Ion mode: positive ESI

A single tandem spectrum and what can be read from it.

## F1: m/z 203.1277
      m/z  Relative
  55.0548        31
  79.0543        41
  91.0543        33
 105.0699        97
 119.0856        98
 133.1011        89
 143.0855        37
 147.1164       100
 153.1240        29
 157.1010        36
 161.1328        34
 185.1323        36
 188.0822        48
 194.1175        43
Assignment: Ion formula probably C10H19O4+.
